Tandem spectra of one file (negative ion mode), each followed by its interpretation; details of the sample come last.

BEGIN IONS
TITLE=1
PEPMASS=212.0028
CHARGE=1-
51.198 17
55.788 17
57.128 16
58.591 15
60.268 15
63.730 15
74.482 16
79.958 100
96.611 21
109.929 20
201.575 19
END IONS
Reads as inorganic or metal-containing ion. A better scan would help confirm this. (p = 0.78). Observed at 4.2 min. Energy setting: 53.

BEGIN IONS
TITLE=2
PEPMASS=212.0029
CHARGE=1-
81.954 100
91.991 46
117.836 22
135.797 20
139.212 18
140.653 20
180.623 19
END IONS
The ion is C8H6NO4S-. A better scan would help confirm this. Much of the strong signal is not assigned to this ion. Observed at 4.3 min. Energy setting: 53.

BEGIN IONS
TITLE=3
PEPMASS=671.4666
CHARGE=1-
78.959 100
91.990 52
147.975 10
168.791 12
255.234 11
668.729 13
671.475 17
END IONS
Likely formula C37H69O8P ([M-H]-, ion C37H68O8P-). (p = 0.86). Observed at 4.1 min. Energy setting: 53.
Peaks:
  78.959 O3P-

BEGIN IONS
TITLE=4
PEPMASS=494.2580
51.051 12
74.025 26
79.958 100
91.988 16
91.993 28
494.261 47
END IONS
Best ion formula, uncertain: C26H40NO6S-. This ion alone may not settle the call. (p = 0.85). Observed at 4.2 min. Energy setting: 53.
Peaks:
  494.261 C26H40NO6S- (precursor)
  74.025 C2H4NO2-

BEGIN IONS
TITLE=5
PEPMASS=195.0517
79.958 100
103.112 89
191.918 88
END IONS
Best ion formula, uncertain: C6H11O7-. A better scan would help confirm this. Much of the strong signal is not assigned to this ion. Observed at 4.2 min. Energy setting: 53.

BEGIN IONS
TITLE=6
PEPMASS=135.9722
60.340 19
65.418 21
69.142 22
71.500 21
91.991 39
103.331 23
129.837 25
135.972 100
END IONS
Reads as inorganic or metal-containing ion. A better scan would help confirm this. (p = 0.78). Observed at 4.2 min. Energy setting: 53.

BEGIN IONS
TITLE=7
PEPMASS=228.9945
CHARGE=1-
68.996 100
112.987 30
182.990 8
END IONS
Best ion formula, uncertain: C4H3F6O4-. (p = 0.84). Observed at 4.3 min. Energy setting: 53.
Peaks:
  182.990 C3HF6O2- (CH2O2 lost)
  68.996 CF3-

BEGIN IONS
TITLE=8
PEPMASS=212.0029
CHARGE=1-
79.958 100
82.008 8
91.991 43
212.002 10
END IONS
Reads as inorganic or metal-containing ion. A better scan would help confirm this. (p = 0.78). Observed at 4.2 min. Energy setting: 53.

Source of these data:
Species: Mus musculus
Acquired on: Thermo Q Exactive Orbitrap
Preparation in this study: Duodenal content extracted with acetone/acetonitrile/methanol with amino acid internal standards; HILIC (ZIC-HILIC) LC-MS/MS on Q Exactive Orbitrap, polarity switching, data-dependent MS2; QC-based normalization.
Run details: time: 4 h after injection; material: duodenum intestinal content; treatment: vehicle (saline); sample source: Intestinal content; chromatography: HILIC; Merck SeQuant ZIC-HILIC (150 x 2.1 mm, 5 µm)
Data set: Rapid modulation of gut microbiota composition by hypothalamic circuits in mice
